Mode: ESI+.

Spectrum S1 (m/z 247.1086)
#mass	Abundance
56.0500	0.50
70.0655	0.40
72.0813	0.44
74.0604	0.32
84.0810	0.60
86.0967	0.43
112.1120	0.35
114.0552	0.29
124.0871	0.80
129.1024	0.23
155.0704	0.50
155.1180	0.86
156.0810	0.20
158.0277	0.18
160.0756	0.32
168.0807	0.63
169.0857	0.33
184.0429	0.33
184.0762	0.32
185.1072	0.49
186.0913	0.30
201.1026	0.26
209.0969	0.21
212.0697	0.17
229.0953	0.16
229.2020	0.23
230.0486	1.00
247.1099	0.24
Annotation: Precursor loses CH2O2 to 201.1026. By mass alone: 156.0810 C11H10N+, 114.0552 C5H8NO2+, 84.0810 C5H10N+, 74.0604 C3H8NO+, 72.0813 C4H10N+, 70.0655 C4H8N+, 56.0500 C3H6N+. No confident formula. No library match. RT = 1.5 min

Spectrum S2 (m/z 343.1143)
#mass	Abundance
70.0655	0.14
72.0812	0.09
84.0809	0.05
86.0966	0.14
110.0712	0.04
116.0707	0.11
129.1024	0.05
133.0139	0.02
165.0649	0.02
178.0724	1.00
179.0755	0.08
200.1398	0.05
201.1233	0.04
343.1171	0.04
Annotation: By mass alone: 116.0707 C5H10NO2+, 86.0966 C5H12N+, 84.0809 C5H10N+, 72.0812 C4H10N+, 70.0655 C4H8N+. Ranked ion formulas (unconfirmed): C15H23N2O3S2+, score 0.18. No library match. RT = 1.5 min

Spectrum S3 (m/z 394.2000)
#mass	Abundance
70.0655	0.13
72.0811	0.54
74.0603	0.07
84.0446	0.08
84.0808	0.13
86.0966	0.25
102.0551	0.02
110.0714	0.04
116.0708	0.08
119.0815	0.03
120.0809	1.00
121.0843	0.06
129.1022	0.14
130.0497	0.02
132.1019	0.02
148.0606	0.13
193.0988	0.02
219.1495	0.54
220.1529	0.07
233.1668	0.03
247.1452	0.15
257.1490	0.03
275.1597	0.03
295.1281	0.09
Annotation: Likely formula C19H27N3O6 ([M+H]+, ion C19H28N3O6+). A better scan would help confirm this. Estimated probability 0.84. RT = 1.5 min.
Fragment ions: 295.1281 C14H19N2O5+ (loss of C5H9NO) | 247.1452 C14H19N2O2+ (loss of C5H9NO4) | 219.1495 C13H19N2O+ (loss of C6H9NO5) | 148.0606 C5H10NO4+ | 129.1022 C6H13N2O+ | 120.0809 C8H10N+ | 116.0708 C5H10NO2+ | 86.0966 C5H12N+ | 84.0808 C5H10N+ | 84.0446 C4H6NO+ | 74.0603 C3H8NO+ | 72.0811 C4H10N+ | 70.0655 C4H8N+
Ranked candidates for C19H27N3O6 [M+H]+: Phe-Val-Glu, CC(C)C(NC(=O)C(N)Cc1ccccc1)C(=O)NC(CCC(=O)O)C(=O)O: 0.19 | Val-Phe-Glu, CC(C)C(N)C(=O)NC(Cc1ccccc1)C(=O)NC(CCC(=O)O)C(=O)O: 0.04 | other: 0.77

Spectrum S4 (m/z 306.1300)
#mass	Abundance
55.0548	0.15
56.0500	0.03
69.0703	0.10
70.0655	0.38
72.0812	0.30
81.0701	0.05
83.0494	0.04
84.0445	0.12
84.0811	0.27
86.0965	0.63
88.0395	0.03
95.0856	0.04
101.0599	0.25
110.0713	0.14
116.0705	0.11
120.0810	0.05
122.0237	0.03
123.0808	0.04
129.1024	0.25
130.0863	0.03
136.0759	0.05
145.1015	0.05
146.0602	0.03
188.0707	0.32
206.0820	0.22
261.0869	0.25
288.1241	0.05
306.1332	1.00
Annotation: By mass alone: 145.1015 C11H13+, 123.0808 C8H11O+, 120.0810 C8H10N+, 116.0705 C5H10NO2+, 95.0856 C7H11+, 88.0395 C3H6NO2+, 86.0965 C5H12N+, 84.0811 C5H10N+, 84.0445 C4H6NO+, 81.0701 C6H9+, 72.0812 C4H10N+, 70.0655 C4H8N+, 69.0703 C5H9+, 56.0500 C3H6N+, 55.0548 C4H7+. No confident formula. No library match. RT = 1.5 min

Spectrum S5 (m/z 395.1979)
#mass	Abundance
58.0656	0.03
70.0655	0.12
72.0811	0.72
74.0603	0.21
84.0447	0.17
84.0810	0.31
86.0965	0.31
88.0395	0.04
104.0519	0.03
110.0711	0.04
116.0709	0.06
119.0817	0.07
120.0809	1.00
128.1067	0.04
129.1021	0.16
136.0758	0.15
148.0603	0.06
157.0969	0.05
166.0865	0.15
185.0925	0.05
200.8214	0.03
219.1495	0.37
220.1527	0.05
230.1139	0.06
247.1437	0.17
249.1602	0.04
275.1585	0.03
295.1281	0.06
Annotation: By mass alone: 120.0809 C8H10N+, 116.0709 C5H10NO2+, 86.0965 C5H12N+, 84.0810 C5H10N+, 84.0447 C4H6NO+, 74.0603 C3H8NO+, 72.0811 C4H10N+, 70.0655 C4H8N+. Ranked ion formulas (unconfirmed): C23H27N2O4+, score 0.11. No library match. RT = 1.5 min

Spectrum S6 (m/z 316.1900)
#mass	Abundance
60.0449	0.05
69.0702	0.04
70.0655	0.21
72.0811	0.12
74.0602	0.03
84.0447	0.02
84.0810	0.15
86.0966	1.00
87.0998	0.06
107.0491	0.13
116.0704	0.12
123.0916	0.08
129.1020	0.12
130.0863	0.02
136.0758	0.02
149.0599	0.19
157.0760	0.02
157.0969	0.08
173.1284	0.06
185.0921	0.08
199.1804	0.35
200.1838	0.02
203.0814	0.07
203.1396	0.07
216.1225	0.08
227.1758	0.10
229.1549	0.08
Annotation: By mass alone: 123.0916 C7H11N2+, 116.0704 C5H10NO2+, 86.0966 C5H12N+, 84.0810 C5H10N+, 72.0811 C4H10N+, 70.0655 C4H8N+, 60.0449 C2H6NO+. No confident formula. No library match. RT = 1.5 min

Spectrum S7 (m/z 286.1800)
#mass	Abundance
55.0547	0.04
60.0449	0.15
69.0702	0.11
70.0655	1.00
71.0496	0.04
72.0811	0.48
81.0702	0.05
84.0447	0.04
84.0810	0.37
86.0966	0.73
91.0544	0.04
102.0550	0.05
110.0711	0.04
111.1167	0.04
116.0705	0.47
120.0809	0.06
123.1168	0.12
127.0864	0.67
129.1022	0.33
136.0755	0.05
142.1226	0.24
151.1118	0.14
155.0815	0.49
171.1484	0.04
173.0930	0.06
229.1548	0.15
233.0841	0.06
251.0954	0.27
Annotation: By mass alone: 123.1168 C9H15+, 120.0809 C8H10N+, 116.0705 C5H10NO2+, 86.0966 C5H12N+, 84.0810 C5H10N+, 81.0702 C6H9+, 72.0811 C4H10N+, 70.0655 C4H8N+, 69.0702 C5H9+, 60.0449 C2H6NO+. No confident formula. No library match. RT = 1.5 min

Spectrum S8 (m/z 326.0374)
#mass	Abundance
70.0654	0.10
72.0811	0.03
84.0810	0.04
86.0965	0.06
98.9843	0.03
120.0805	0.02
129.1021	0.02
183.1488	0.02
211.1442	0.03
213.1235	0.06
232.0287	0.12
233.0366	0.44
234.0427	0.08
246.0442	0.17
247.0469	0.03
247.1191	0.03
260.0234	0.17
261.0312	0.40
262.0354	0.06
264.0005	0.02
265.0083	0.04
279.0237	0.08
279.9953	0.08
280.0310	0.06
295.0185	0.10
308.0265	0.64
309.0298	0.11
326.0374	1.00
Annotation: [M+H]+ of C11H11N5O3S2, probably Urothion, CSc1c(C(O)CO)sc2nc3nc(N)[nH]c(=O)c3nc12. Estimated probability 0.77. RT = 1.5 min.
Fragment ions: 326.0374 C11H12N5O3S2+ (precursor) | 308.0265 C11H10N5O2S2+ (loss of H2O) | 295.0185 C10H9N5O2S2+• | 280.0310 C10H10N5OS2+ (loss of CH2O2) | 279.9953 C9H6N5O2S2+ (loss of C2H6O) | 279.0237 C10H9N5OS2+• | 261.0312 C10H7N5O2S+• | 260.0234 C10H6N5O2S+ (loss of CH6OS) | 246.0442 C10H8N5OS+ (loss of CH4O2S) | 232.0287 C9H6N5OS+ (loss of C2H6O2S) | 70.0654 C4H8N+
Ranked candidates for C11H11N5O3S2 [M+H]+: Urothion, CSc1c(C(O)CO)sc2nc3nc(N)[nH]c(=O)c3nc12: 0.77 | other: 0.23

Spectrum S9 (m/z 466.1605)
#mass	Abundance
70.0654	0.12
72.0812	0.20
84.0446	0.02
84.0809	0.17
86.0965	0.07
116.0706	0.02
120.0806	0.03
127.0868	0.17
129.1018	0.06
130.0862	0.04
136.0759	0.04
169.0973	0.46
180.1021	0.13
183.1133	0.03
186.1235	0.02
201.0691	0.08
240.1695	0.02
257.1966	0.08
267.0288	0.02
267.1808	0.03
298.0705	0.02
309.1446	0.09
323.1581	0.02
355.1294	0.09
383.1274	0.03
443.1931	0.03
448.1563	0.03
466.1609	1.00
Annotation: By mass alone: 120.0806 C8H10N+, 86.0965 C5H12N+, 84.0809 C5H10N+, 72.0812 C4H10N+, 70.0654 C4H8N+. Ranked ion formulas (unconfirmed): C24H24N3O7+, score 0.22. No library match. RT = 1.5 min

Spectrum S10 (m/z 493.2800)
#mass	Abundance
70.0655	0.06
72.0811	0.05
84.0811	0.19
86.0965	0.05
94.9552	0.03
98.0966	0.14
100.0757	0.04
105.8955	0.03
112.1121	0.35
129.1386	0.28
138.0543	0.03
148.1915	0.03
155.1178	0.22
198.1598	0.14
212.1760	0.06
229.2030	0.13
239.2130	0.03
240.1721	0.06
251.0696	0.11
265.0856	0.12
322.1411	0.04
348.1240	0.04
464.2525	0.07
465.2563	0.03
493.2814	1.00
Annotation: [M+H]+ of C28H36N4O4; a weak lead is O=C1CC2NCCCNCCCCN(CCCN1)C(=O)C1c3c(cccc32)OC1c1ccc(O)cc1 or something close to it. Estimated probability 0.51. RT = 1.5 min.
Fragment ions: 493.2814 C28H37N4O4+ (precursor) | 464.2525 C27H34N3O4+ (loss of CH3N) | 348.1240 C21H18NO4+ (loss of C7H19N3) | 322.1411 C18H18N4O2+• | 265.0856 C17H13O3+ | 251.0696 C16H11O3+ | 239.2130 C14H27N2O+ | 229.2030 C11H25N4O+ | 212.1760 C11H22N3O+ | 198.1598 C10H20N3O+ | 155.1178 C8H15N2O+ | 138.0543 C7H8NO2+ | 129.1386 C7H17N2+ | 112.1121 C7H14N+ | 100.0757 C5H10NO+ | 98.0966 C6H12N+ | 86.0965 C5H12N+ | 84.0811 C5H10N+ | 72.0811 C4H10N+ | 70.0655 C4H8N+
Ranked candidates for C28H36N4O4 [M+H]+: O=C1C2c3cc(ccc3OC2c2ccc(O)cc2)C2CC(O)=NCCCN1CCCCNCCCN2: 0.30 | O=C1CC2NCCCNCCCCN(CCCN1)C(=O)C1c3c(cccc32)OC1c1ccc(O)cc1: 0.18 | O=C1CC2NCCCNCCCCN(CCCN1)C(=O)C=Cc1ccc(O)c(c1)Oc1ccc2cc1: 0.08 | other: 0.44

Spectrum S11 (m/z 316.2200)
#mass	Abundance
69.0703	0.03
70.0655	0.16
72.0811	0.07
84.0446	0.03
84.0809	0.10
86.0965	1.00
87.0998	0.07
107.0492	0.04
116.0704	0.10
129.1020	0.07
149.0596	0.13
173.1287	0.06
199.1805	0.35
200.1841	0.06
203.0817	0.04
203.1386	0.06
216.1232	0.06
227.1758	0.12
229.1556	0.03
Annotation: By mass alone: 116.0704 C5H10NO2+, 86.0965 C5H12N+, 84.0809 C5H10N+, 72.0811 C4H10N+, 70.0655 C4H8N+. No confident formula. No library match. RT = 1.5 min

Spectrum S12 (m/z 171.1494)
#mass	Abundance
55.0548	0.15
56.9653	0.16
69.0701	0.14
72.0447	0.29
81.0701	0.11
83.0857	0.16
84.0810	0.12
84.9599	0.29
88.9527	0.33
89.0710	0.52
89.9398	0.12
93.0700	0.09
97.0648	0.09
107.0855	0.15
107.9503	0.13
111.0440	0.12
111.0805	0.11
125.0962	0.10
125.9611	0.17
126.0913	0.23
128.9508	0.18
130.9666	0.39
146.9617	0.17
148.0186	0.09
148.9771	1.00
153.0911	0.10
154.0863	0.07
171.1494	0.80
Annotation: Ion formula probably C9H19N2O+. Some main peaks are unassigned, so the spectrum may be mixed. RT = 1.5 min

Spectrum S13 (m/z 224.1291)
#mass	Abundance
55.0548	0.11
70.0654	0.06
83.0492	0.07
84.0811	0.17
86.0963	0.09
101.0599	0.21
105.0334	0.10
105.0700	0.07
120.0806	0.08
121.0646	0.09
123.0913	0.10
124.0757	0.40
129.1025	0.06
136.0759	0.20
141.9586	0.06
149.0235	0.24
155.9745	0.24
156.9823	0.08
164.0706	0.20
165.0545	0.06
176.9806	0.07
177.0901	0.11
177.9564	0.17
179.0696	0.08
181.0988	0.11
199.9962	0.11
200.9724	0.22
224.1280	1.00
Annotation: Ion formula probably C12H18NO3+. This spectrum alone may not be enough to confirm it. Estimated probability 0.83. RT = 1.5 min.
Fragment ions: 224.1280 C12H18NO3+ (precursor) | 179.0696 C10H11O3+ (loss of C2H7N) | 177.0901 C11H13O2+ (loss of CH5NO) | 165.0545 C9H9O3+ (loss of C3H9N) | 164.0706 C9H10NO2+ (loss of C3H8O) | 136.0759 C8H10NO+ (loss of C4H8O2) | 124.0757 C7H10NO+ (loss of C5H8O2) | 121.0646 C8H9O+ (loss of C4H9NO2) | 120.0806 C8H10N+ (loss of C4H8O3) | 105.0700 C8H9+ (loss of C4H9NO3) | 105.0334 C7H5O+ (loss of C5H13NO2) | 101.0599 C5H9O2+ (loss of C7H9NO) | 86.0963 C5H12N+ (loss of C7H6O3) | 84.0811 C5H10N+ (loss of C7H8O3) | 83.0492 C5H7O+ (loss of C7H11NO2) | 70.0654 C4H8N+ (loss of C8H10O3) | 55.0548 C4H7+ (loss of C8H11NO3)

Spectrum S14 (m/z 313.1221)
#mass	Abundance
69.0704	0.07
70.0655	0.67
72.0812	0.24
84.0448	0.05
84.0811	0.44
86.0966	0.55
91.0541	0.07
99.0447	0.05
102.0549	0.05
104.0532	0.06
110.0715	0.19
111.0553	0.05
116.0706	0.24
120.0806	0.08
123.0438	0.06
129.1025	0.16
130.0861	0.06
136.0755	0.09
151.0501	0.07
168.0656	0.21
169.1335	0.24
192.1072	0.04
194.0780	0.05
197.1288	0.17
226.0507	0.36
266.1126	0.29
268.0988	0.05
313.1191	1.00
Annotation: By mass alone: 120.0806 C8H10N+, 116.0706 C5H10NO2+, 111.0553 C5H7N2O+, 102.0549 C4H8NO2+, 99.0447 C5H7O2+, 91.0541 C7H7+, 86.0966 C5H12N+, 84.0811 C5H10N+, 84.0448 C4H6NO+, 72.0812 C4H10N+, 70.0655 C4H8N+, 69.0704 C5H9+. Ranked ion formulas (unconfirmed): C14H21N2O4S+, score 0.09. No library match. RT = 1.5 min

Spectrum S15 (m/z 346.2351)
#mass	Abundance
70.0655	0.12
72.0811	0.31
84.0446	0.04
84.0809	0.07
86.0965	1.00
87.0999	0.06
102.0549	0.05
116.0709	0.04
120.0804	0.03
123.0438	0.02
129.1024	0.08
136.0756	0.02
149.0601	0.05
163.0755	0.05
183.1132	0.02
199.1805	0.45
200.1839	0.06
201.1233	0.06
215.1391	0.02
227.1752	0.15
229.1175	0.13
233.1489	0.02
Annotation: [M+H]+ of C16H31N3O5; a weak lead is Leu-Leu-Thr, CC(C)CC(N)C(=O)NC(CC(C)C)C(=O)NC(C(=O)O)C(C)O or something close to it. Class: Polypeptides. Estimated probability 0.50. RT = 1.5 min.
Fragment ions: 229.1175 C10H17N2O4+ (loss of C6H15NO) | 227.1752 C12H23N2O2+ (loss of C4H9NO3) | 201.1233 C9H17N2O3+ (loss of C7H15NO2) | 199.1805 C11H23N2O+ (loss of C5H9NO4) | 163.0755 C10H11O2+ (loss of C6H21N3O3) | 149.0601 C9H9O2+ (loss of C7H23N3O3) | 129.1024 C6H13N2O+ | 116.0709 C5H10NO2+ | 102.0549 C4H8NO2+ | 86.0965 C5H12N+ | 84.0809 C5H10N+ | 84.0446 C4H6NO+ | 72.0811 C4H10N+ | 70.0655 C4H8N+

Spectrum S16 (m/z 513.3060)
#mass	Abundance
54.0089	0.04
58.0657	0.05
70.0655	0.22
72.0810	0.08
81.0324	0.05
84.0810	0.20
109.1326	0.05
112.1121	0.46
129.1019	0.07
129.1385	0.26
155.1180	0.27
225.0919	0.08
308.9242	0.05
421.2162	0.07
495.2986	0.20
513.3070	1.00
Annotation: Ion formula probably C23H41N6O7+. A better scan would help confirm this. Estimated probability 0.71. RT = 1.5 min.
Fragment ions: 513.3070 C23H41N6O7+ (precursor) | 225.0919 C15H13O2+ | 155.1180 C8H15N2O+ | 129.1385 C7H17N2+ | 129.1019 C6H13N2O+ | 112.1121 C7H14N+ | 84.0810 C5H10N+ | 81.0324 C3H3N3+• | 72.0810 C4H10N+ | 70.0655 C4H8N+ | 58.0657 C3H8N+

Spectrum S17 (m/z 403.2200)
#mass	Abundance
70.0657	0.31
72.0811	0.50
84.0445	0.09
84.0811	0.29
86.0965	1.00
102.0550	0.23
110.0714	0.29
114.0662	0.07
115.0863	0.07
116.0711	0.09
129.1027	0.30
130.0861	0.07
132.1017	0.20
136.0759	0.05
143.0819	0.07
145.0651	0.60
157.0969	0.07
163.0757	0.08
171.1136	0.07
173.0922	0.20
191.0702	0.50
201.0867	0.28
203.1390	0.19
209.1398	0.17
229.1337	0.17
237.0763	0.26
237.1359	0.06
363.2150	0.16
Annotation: Likely formula C17H30N4O7 ([M+H]+, ion C17H31N4O7+). A better scan would help confirm this. Estimated probability 0.84. RT = 1.5 min.
Fragment ions: 363.2150 C16H31N2O7+ (loss of CN2) | 229.1337 C14H17N2O+ (loss of C3H14N2O6) | 203.1390 C9H19N2O3+ | 201.0867 C8H13N2O4+ | 191.0702 C11H11O3+ | 173.0922 C7H13N2O3+ | 171.1136 C8H15N2O2+ | 163.0757 C10H11O2+ | 157.0969 C7H13N2O2+ | 145.0651 C10H9O+ | 143.0819 C6H11N2O2+ | 136.0759 C8H10NO+ | 132.1017 C6H14NO2+ | 130.0861 C6H12NO2+ | 129.1027 C6H13N2O+ | 116.0711 C5H10NO2+ | 115.0863 C5H11N2O+ | 114.0662 C4H8N3O+ | 110.0714 C5H8N3+ | 102.0550 C4H8NO2+ | 86.0965 C5H12N+ | 84.0811 C5H10N+ | 84.0445 C4H6NO+ | 72.0811 C4H10N+ | 70.0657 C4H8N+

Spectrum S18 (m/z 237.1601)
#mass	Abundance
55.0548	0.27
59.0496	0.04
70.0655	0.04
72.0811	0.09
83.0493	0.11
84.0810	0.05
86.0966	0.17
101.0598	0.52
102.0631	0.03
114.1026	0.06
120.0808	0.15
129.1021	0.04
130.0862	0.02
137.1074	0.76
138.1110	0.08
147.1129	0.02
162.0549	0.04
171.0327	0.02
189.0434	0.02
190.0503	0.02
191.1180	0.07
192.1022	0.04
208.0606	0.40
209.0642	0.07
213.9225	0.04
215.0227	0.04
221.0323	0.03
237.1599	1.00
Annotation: The ion is C13H21N2O2+. A better scan would help confirm this. Estimated probability 0.94. RT = 1.5 min.
Fragment ions: 237.1599 C13H21N2O2+ (precursor) | 192.1022 C11H14NO2+ (loss of C2H7N) | 191.1180 C11H15N2O+ (loss of C2H6O) | 137.1074 C8H13N2+ (loss of C5H8O2) | 129.1021 C6H13N2O+ (loss of C7H8O) | 120.0808 C8H10N+ (loss of C5H11NO2) | 101.0598 C5H9O2+ (loss of C8H12N2) | 86.0966 C5H12N+ (loss of C8H9NO2) | 84.0810 C5H10N+ (loss of C8H11NO2) | 83.0493 C5H7O+ (loss of C8H14N2O) | 72.0811 C4H10N+ (loss of C9H11NO2) | 70.0655 C4H8N+ (loss of C9H13NO2) | 59.0496 C3H7O+ (loss of C10H14N2O) | 55.0548 C4H7+ (loss of C9H14N2O2)

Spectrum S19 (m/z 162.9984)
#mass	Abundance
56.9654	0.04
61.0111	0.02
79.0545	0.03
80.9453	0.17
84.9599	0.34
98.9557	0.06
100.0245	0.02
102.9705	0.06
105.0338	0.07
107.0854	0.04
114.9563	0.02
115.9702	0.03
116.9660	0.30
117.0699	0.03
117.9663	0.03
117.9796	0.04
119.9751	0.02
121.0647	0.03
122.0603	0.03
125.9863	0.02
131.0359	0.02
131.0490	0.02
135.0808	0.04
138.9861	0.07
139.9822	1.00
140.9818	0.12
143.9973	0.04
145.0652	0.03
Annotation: Reads as inorganic or metal-containing ion. Estimated probability 0.80. RT = 1.5 min

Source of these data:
Organism or sample type: Rattus norvegicus
Mass spectrometer: Q Exactive
Preparation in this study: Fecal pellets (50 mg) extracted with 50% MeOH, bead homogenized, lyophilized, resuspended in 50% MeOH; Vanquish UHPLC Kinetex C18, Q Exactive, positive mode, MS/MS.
This injection: material: feces
Project: ONR RatStudy
